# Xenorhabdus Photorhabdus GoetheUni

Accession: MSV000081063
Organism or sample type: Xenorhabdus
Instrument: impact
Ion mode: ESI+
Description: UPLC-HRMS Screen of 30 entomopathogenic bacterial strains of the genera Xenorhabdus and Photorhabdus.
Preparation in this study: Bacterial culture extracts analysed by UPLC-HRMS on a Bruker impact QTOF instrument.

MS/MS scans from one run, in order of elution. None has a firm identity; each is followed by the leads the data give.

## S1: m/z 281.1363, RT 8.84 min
95.083 (198, C7H11+), 105.067 (261, C8H9+), 107.083 (999, C8H11+), 108.087 (125), 129.100 (116), 133.066 (175), 135.080 (790, C9H11O+), 136.083 (182), 191.085 (487, C15H11+ loss of H10O5), 192.092 (723), 193.094 (155), 202.078 (155), 203.085 (445), 204.093 (135), 219.080 (150), 220.087 (891), 221.092 (121), 279.092 (118)
-> Ion formula probably C15H21O5+. (p = 0.60)

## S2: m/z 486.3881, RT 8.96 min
102.066 (115, C3H8N3O+), 109.074 (223, C6H9N2+), 116.070 (100, C5H10NO2+), 116.079 (111, C4H10N3O+), 119.085 (147, C9H11+), 122.058 (250, C7H8NO+), 127.075 (105, C7H11O2+), 129.101 (472), 130.084 (271, C6H12NO2+), 133.085 (356), 138.054 (150, C7H8NO2+), 147.113 (878, C6H15N2O2+), 151.084 (112, C8H11N2O+), 153.103 (124), 154.085 (999, C8H12NO2+), 177.113 (127), 312.289 (155, C19H38NO2+), 486.389 (815, C26H52N3O5+ precursor)
-> Likely formula C26H51N3O5 ([M+H]+, ion C26H52N3O5+). Likely class: Polypeptides. This scan alone may not settle the call. (p = 0.90).
Ranked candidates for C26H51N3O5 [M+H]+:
CCCCCCCCCCCC(O)CC(=O)NC(C(=O)NC(CCCCN)C(=O)O)C(C)CC (in silico) (0.08)
CCCCCCCCCCCC(O)CC(=O)NC(CC(C)C)C(=O)NC(CCCCN)C(=O)O (in silico) (0.03)
none of these (0.89)

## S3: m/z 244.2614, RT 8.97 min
96.020 (49), 98.058 (149), 105.072 (56), 106.071 (77), 107.074 (47), 120.080 (177), 121.088 (81), 124.109 (49), 130.065 (64), 143.970 (55), 144.077 (51), 154.072 (106), 155.078 (83), 156.098 (52), 171.120 (58), 184.205 (77, C12H26N+ loss of C3H8O), 226.252 (999, C15H32N+ loss of H2O), 227.257 (116)
-> Ion formula probably C15H34NO+. (p = 0.76)

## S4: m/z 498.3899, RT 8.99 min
101.106 (19), 109.073 (36, C6H9N2+), 124.078 (29), 129.101 (212), 130.085 (363, C6H12NO2+), 131.089 (63), 133.085 (54), 147.112 (708, C6H15N2O2+), 148.114 (54), 154.086 (18), 177.110 (22), 260.196 (85), 261.200 (21), 306.274 (25), 324.288 (340, C20H38NO2+), 325.292 (55), 352.284 (56), 498.389 (999, C27H52N3O5+ precursor)
-> Likely formula C27H51N3O5 ([M+H]+, ion C27H52N3O5+). (p = 0.79)

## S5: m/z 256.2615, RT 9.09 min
95.084 (919, C7H11+), 96.087 (44), 97.100 (136, C7H13+), 98.095 (54, C6H12N+), 107.084 (23), 109.100 (298, C8H13+), 110.103 (32), 111.116 (20), 123.115 (171, C9H15+), 137.131 (32), 142.157 (43, C9H20N+), 144.078 (15), 156.172 (17), 182.187 (18), 238.253 (999, C16H32N+ loss of H2O), 239.256 (171), 240.262 (23), 256.261 (24, C16H34NO+ precursor)
-> Ion formula probably C16H34NO+. This scan alone may not settle the call. (p = 0.79)

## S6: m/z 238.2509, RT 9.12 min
95.084 (872, C7H11+), 96.088 (75), 97.099 (111, C7H13+), 103.053 (293), 105.068 (999), 106.055 (87), 107.085 (171, C8H11+), 109.099 (291, C8H13+), 114.129 (86), 120.082 (81), 122.095 (257), 123.116 (123, C9H15+), 131.057 (87), 147.116 (120), 210.227 (77), 224.237 (120, C15H30N+ loss of CH2), 225.238 (79), 238.254 (923)
-> Ion formula probably C16H32N+. (p = 0.59)

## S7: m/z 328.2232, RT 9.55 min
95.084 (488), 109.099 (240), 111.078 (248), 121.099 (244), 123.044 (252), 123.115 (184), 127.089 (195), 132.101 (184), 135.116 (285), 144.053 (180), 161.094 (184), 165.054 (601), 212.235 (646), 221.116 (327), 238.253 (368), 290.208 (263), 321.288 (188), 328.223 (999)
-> The ion is C19H31NNaO2+. This ion alone may not settle the call.

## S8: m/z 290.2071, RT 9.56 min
105.069 (30), 129.101 (29), 133.100 (17), 137.130 (20), 145.102 (31), 159.116 (36), 161.095 (40), 189.128 (24), 191.107 (22), 199.145 (21), 203.107 (35), 217.164 (19), 219.137 (56), 233.154 (242), 234.156 (54), 249.185 (999, C16H25O2+ loss of H4NNa), 250.189 (123), 251.194 (24)
-> Likely formula C16H29NO2 ([M+Na]+, ion C16H29NNaO2+). This ion alone may not settle the call. (p = 0.70)

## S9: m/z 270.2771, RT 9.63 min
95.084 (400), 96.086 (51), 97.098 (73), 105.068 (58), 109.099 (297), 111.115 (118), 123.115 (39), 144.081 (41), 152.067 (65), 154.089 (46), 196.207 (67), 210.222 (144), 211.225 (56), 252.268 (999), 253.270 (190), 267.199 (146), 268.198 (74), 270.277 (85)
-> Tentative formulas, best first: C17H36NO+ 0.94. The first would be C17H35NO as [M+H]+. If C17H36NO+: assigned ions: 252.268 C17H34N+, 111.115 C8H15+, 109.099 C8H13+, 95.084 C7H11+.

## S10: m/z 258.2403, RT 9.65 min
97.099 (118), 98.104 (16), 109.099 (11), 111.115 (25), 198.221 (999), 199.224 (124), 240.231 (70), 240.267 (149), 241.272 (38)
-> Tentative formulas, best first: C15H32NO2+ 0.82. The first would be C15H31NO2 as [M+H]+. If C15H32NO2+: fragments: 240.231 C15H30NO+, 198.221 C13H28N+, 97.099 C7H13+.

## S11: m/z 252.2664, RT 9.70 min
95.084 (733, C7H11+), 96.087 (45), 97.099 (146, C7H13+), 98.104 (28), 100.075 (42), 109.100 (375, C8H13+), 110.136 (32), 111.116 (39, C8H15+), 119.084 (30), 123.114 (74, C9H15+), 124.119 (31), 137.091 (32), 139.083 (32), 170.193 (47), 202.870 (37), 210.221 (38, C14H28N+ loss of C3H6), 249.197 (36), 252.268 (999, C17H34N+ precursor)
-> Ion formula probably C17H34N+. This scan alone may not settle the call. (p = 0.75)

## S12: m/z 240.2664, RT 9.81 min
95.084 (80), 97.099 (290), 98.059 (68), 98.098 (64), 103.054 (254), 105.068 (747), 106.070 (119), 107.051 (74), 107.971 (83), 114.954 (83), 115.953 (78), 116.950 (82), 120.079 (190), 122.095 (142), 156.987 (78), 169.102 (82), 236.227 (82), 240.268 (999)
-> Ion formula probably C16H34N+. This scan alone may not settle the call.

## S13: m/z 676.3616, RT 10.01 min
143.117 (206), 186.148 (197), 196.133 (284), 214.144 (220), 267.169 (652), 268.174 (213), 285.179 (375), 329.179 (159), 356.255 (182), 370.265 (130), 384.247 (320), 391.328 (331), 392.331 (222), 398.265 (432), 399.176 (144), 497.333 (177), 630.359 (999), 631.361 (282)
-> Losses from the precursor: CH2O2 to 630.359. Tentative formulas, best first: C31H54N3O13+ 0.14.

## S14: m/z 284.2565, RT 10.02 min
95.084 (684, C7H11+), 96.087 (45), 97.099 (88, C7H13+), 98.095 (20), 109.099 (293, C8H13+), 110.102 (22), 111.114 (25), 121.099 (21), 123.116 (119, C9H15+), 137.132 (25), 192.092 (37), 207.210 (20), 220.088 (55), 224.237 (999, C15H30N+ loss of C2H4O2), 225.241 (166), 266.248 (80, C17H32NO+ loss of H2O), 266.284 (177), 267.286 (29)
-> Ion formula probably C17H34NO2+. This scan alone may not settle the call. (p = 0.77)

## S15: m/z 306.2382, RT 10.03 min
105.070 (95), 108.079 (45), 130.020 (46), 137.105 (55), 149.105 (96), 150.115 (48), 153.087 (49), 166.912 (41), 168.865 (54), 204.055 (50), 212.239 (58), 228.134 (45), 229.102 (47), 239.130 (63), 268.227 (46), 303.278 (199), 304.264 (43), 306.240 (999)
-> Not annotated.

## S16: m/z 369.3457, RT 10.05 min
95.084 (257, C7H11+), 97.063 (41, C6H9O+), 97.100 (67, C7H13+), 109.099 (227, C8H13+), 112.004 (52), 114.089 (64, C6H12NO+), 116.103 (35), 123.115 (84, C9H15+), 129.100 (76), 137.132 (52, C10H17+), 238.252 (957, C16H32N+), 239.255 (233), 256.263 (999, C16H34NO+), 257.265 (171), 266.250 (43), 306.239 (65), 365.317 (39), 369.343 (105, C22H45N2O2+ precursor)
-> Ion formula probably C22H45N2O2+. (p = 0.51)

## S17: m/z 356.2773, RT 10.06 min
95.084 (582, C7H11+), 96.087 (109), 109.100 (260, C8H13+), 110.103 (83), 123.116 (141, C9H15+), 125.096 (124, C8H13O+), 129.101 (429), 132.100 (999, C6H14NO2+), 133.107 (150), 151.086 (108), 152.095 (178), 161.132 (97, C12H17+), 163.152 (111), 213.059 (86), 237.120 (117), 270.034 (85), 299.166 (97), 354.237 (115)
-> Ion formula probably C20H38NO4+. (p = 0.83).
Ranked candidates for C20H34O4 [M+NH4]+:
Nuapapuin a methyl ester, COC(=O)C(C)C1CCC(C)(CCC2=C(C)CCCC2(C)C)OO1 (0.14)
none of these (0.86)

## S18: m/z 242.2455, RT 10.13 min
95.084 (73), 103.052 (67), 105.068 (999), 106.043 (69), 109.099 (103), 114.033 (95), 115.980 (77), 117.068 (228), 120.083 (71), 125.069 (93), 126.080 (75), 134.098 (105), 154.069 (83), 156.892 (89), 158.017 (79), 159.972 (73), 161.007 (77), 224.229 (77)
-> Tentative formulas, best first: C15H32NO+ 0.31.

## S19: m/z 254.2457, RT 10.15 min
95.083 (26), 97.099 (126, C7H13+), 98.104 (19), 100.076 (19), 111.114 (20), 115.962 (13), 124.111 (15), 128.141 (21), 142.075 (12), 156.138 (13), 156.173 (26), 167.075 (16), 170.189 (25), 211.134 (13), 212.237 (999, C14H30N+ loss of C2H2O), 213.241 (124), 236.240 (13), 254.247 (181, C16H32NO+ precursor)
-> Likely formula C16H31NO ([M+H]+, ion C16H32NO+). (p = 0.72)

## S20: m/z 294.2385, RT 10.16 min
95.084 (772, C7H11+), 96.079 (94, C6H10N+), 97.100 (106, C7H13+), 107.085 (402, C8H11+), 109.100 (389, C8H13+), 110.097 (86, C7H12N+), 121.100 (819, C9H13+), 135.116 (273, C10H15+), 137.130 (93, C10H17+), 149.131 (126, C11H17+), 154.157 (78, C10H20N+), 219.209 (169, C16H27+ loss of C2H5NO2), 236.237 (888, C16H30N+ loss of C2H2O2), 254.247 (642), 255.249 (150), 278.248 (87), 291.281 (228), 294.239 (999, C18H32NO2+ precursor)
-> Likely formula C18H31NO2 ([M+H]+, ion C18H32NO2+). (p = 0.70)

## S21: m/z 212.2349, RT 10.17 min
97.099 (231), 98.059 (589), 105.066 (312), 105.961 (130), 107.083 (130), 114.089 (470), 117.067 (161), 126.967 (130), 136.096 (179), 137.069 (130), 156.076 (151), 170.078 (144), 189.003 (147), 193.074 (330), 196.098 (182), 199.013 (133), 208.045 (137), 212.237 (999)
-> By mass alone: 97.099 C7H13+.

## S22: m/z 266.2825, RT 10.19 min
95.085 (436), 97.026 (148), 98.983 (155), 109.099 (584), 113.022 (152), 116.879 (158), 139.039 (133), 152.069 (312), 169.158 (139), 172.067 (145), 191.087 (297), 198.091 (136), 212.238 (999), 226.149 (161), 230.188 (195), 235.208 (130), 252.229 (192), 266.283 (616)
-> Ion formula probably C18H36N+. Much of the strong signal is not assigned to this ion.

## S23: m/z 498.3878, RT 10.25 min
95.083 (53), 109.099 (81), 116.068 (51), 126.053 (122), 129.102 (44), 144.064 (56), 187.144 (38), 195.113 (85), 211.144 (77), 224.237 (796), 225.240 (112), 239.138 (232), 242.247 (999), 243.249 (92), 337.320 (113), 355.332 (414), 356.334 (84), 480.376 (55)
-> By mass alone: 116.068 C5H10NO2+. Tentative formulas, best first: C27H52N3O5+ 0.45.

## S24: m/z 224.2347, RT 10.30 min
95.083 (999, C7H11+), 96.089 (88), 105.043 (72), 105.067 (153), 109.099 (333, C8H13+), 111.075 (53), 113.962 (59), 116.062 (88), 121.065 (103), 126.090 (54), 128.964 (90), 142.159 (99, C9H20N+ loss of C6H10), 145.065 (82), 146.071 (104), 161.095 (269), 162.095 (73), 165.051 (94), 224.238 (648, C15H30N+ precursor)
-> Ion formula probably C15H30N+. (p = 0.57)

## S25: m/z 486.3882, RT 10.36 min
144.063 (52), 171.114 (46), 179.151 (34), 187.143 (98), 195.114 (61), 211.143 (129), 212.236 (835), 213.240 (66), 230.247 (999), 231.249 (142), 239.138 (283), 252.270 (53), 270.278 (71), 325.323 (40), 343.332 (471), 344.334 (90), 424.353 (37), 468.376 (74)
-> Tentative formulas, best first: C26H52N3O5+ 0.49.
